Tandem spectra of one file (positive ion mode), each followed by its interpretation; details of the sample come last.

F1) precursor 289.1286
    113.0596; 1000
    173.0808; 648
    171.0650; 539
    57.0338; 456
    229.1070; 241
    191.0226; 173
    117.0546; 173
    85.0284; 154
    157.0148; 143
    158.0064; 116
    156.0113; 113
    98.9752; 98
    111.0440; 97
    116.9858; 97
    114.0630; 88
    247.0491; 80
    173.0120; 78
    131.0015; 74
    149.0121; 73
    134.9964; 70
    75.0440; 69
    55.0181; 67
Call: Losses from the precursor: C2H4O2 to 229.1070. Ion formula probably C13H21O7+. (p = 0.69). tR 3.5 min.

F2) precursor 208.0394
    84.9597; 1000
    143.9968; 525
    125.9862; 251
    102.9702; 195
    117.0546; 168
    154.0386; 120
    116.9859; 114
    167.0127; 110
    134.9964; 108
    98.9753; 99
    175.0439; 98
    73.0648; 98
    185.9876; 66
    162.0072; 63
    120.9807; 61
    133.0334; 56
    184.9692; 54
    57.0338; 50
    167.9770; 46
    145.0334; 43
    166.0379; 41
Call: Likely calcium adduct ion: CaC7H10N3O2+. (p = 0.51). tR 3.6 min.

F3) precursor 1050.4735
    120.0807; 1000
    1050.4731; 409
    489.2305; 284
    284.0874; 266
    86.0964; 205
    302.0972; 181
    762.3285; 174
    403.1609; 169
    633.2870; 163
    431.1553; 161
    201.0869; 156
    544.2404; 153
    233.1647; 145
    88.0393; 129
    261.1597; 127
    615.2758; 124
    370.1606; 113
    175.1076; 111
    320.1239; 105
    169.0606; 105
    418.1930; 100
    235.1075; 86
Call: Ion formula probably C45H68N11O18+. (p = 0.55). tR 3.6 min.

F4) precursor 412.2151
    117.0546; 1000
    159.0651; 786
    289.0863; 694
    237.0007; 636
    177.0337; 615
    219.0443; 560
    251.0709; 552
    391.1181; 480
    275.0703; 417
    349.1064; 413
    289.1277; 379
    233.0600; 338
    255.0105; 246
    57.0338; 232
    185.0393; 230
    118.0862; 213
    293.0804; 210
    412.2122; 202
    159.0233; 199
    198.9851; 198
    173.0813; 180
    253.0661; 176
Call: Small ions: 159.0651 C7H11O4+, 118.0862 C5H12NO2+, 117.0546 C5H9O3+, 57.0338 C3H5O+. No formula scored well. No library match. tR 3.4 min.

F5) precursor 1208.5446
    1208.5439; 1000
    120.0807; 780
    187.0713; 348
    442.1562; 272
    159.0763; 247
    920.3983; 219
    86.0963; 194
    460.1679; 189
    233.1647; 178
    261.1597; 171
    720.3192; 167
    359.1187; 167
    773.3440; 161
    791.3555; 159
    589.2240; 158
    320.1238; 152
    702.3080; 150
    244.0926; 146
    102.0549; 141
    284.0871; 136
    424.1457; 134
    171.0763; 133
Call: Small ions: 171.0763 C7H11N2O3+, 159.0763 C6H11N2O3+, 120.0807 C8H10N+, 102.0549 C4H8NO2+, 86.0963 C5H12N+. Commonly read as 120.0807 (phenylalanine immonium), 86.0963 (leucine or isoleucine immonium), though other structures fit. No formula scored well. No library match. tR 3.6 min.

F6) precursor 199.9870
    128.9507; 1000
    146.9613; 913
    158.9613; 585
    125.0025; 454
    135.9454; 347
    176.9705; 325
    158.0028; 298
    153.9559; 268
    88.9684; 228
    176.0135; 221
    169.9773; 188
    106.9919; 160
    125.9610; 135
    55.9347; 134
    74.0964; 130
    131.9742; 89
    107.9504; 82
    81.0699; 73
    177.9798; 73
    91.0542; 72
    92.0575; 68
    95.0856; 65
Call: Likely iron adduct ion: FeC5H8N2O3+. (p = 0.95). tR 3.4 min.

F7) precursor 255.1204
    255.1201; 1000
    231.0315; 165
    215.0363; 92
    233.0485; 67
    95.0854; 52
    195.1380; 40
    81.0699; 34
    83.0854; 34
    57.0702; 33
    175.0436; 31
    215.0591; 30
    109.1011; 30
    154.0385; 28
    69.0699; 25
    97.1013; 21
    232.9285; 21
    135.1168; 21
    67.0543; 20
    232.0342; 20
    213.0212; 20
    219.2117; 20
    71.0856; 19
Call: Ion formula probably C11H20NaO5+. This spectrum alone may not be enough to confirm it. tR 3.4 min.

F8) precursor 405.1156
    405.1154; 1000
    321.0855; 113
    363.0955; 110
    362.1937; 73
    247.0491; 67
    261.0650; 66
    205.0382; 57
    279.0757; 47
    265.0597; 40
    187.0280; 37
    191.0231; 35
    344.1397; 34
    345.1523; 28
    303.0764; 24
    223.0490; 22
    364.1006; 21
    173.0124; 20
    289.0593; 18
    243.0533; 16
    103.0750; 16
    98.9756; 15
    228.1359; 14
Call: The ion is C15H26KO10+. This ion alone may not settle the call. tR 3.4 min.

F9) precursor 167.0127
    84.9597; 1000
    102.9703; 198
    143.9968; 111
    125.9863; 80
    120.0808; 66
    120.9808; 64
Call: Likely inorganic or metal-containing ion. (p = 0.80). tR 3.5 min.

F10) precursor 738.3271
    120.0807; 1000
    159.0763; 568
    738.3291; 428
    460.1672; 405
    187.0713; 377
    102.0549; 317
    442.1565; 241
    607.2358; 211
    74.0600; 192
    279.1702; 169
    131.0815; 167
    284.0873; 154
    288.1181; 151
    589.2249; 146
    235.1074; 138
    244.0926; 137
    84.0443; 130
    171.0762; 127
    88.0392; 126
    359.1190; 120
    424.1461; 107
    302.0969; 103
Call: Small ions: 159.0763 C6H11N2O3+, 131.0815 C5H11N2O2+, 120.0807 C8H10N+, 102.0549 C4H8NO2+, 74.0600 C3H8NO+. Commonly read as 120.0807 (phenylalanine immonium), though other structures fit. Formula candidates: C31H52N3O17+ 0.11. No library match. tR 3.5 min.

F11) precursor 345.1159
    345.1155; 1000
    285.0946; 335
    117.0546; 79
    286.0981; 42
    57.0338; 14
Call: Losses from the precursor: C2H4O2 to 285.0946. Small ions: 117.0546 C5H9O3+. Formula candidates: C19H21O4S+ 0.20. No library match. tR 3.6 min.

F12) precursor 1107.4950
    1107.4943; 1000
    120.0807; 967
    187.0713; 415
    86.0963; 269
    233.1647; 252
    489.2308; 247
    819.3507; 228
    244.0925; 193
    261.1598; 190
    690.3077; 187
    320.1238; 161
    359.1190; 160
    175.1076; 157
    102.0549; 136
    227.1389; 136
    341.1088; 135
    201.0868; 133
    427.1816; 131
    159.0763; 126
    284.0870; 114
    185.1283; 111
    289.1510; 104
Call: Small ions: 159.0763 C6H11N2O3+, 120.0807 C8H10N+, 102.0549 C4H8NO2+, 86.0963 C5H12N+. Commonly read as 120.0807 (phenylalanine immonium), 86.0963 (leucine or isoleucine immonium), though other structures fit. No formula scored well. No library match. tR 3.6 min.

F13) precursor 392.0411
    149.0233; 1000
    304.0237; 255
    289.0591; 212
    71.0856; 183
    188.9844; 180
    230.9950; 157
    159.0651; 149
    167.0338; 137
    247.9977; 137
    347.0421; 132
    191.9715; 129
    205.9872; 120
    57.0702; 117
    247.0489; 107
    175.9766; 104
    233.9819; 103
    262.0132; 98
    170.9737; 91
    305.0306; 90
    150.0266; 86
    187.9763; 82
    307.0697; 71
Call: Small ions: 159.0651 C7H11O4+, 71.0856 C5H11+, 57.0702 C4H9+. No formula scored well. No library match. tR 3.4 min.

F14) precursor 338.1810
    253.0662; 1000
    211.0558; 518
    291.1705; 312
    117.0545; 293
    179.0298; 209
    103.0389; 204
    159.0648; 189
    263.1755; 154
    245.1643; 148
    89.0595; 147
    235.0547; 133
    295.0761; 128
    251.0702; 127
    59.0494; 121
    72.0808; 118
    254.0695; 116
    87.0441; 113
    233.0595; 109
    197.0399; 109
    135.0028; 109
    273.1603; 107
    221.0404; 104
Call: Ion formula probably C14H28NO8+. This scan alone may not settle the call. Some main peaks are unassigned, so the spectrum may be mixed. tR 3.6 min.

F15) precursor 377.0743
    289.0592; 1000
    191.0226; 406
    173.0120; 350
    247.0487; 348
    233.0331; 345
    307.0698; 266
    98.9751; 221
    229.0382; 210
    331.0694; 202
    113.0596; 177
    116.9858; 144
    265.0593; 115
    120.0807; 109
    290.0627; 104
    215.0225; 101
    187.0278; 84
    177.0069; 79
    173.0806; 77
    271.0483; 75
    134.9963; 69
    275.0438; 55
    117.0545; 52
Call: Likely metal adduct ion. (p = 0.60). tR 3.5 min.

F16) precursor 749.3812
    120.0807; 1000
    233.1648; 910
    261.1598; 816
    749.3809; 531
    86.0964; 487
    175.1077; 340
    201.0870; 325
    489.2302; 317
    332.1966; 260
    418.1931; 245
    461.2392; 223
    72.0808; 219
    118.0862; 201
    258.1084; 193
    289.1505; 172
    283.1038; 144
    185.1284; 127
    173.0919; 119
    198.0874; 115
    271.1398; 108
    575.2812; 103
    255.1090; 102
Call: C34H53N8O11+; most likely C34H52N8O11 as [M+H]+. No structure assigned. Class: Polypeptides. (p = 0.88). tR 3.3 min.
Structure candidates for C34H52N8O11 [M+H]+, most likely first: CC(C)CC(NC(=O)C(N)Cc1ccccc1)C(=O)NC(C)C(=O)NC(CCC(=O)O)C(=O)NCC(=O)NCC(=O)NCC(=O)NC(C(=O)O)C(C)C (in silico) (0.11); not listed (0.89)

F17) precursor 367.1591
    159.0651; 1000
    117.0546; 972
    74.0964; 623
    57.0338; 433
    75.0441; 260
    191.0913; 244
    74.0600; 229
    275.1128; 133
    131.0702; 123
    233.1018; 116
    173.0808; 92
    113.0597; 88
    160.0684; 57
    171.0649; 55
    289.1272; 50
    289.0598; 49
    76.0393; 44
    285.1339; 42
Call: C15H27O10+; most likely C15H26O10 as [M+H]+. No structure assigned. (p = 0.83). tR 3.4 min.
Structure candidates for C15H26O10 [M+H]+, most likely first: CC(=O)OCC(COCC(COCC(O)CO)OC(C)=O)OC(C)=O (in silico) (0.14); CC(=O)OCC(CO)OCC(CO)OCC(COC(C)=O)OC(C)=O (0.05); CC(=O)OCC(O)COCC(COCC(O)COC(C)=O)OC(C)=O (0.03); not listed (0.78)

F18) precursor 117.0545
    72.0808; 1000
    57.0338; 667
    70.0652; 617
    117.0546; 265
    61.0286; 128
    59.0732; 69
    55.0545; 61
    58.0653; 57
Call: Losses from the precursor: C2H4O2 to 57.0338. Small ions: 61.0286 C2H5O2+, 57.0338 C3H5O+, 55.0545 C4H7+. No formula scored well. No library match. tR 3.3 min.

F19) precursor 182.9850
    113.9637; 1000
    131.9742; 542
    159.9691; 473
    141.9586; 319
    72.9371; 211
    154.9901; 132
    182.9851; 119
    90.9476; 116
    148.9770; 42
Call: Likely inorganic or metal-containing ion. (p = 0.80). tR 3.4 min.

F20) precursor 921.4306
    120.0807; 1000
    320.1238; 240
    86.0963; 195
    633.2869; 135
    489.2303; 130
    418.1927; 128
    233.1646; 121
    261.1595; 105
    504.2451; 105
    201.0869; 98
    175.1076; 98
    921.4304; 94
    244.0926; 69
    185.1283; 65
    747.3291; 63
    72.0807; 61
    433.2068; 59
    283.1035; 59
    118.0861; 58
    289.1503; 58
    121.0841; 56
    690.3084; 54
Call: C40H61N10O15+; most likely C40H60N10O15 as [M+H]+. No structure assigned. (p = 0.84). tR 3.6 min.

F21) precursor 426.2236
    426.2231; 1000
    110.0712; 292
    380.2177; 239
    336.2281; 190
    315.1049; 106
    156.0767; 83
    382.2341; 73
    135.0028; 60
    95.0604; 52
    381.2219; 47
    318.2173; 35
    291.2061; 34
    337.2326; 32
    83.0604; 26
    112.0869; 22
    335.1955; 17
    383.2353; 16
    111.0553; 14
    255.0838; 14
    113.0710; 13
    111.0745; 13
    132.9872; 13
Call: Losses from the precursor: CO2 to 382.2341, CH2O2 to 380.2177. Ion formula probably C20H32N3O7+. (p = 0.51). tR 3.4 min.

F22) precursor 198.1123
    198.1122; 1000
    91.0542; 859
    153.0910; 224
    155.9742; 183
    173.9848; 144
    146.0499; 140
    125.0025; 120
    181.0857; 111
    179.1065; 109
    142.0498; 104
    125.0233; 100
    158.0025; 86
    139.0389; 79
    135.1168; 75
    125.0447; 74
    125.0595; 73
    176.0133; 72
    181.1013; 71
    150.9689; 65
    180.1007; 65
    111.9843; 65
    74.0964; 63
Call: Losses from the precursor: NH3 to 181.0857, CH3NO to 153.0910, C4H8 to 142.0498. Ion formula probably C10H16NO3+. (p = 0.84). tR 3.4 min.

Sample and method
Sample origin: Baboon
MS platform: Q Exactive
Preparation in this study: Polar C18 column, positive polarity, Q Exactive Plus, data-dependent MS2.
Study design: Untargeted LC-MS/MS profiling of baboon blood samples run in positive mode with a pooled QC.
Method: Polar C18, positive polarity, Q Exactive Plus, ddMS2
Material: blood
Data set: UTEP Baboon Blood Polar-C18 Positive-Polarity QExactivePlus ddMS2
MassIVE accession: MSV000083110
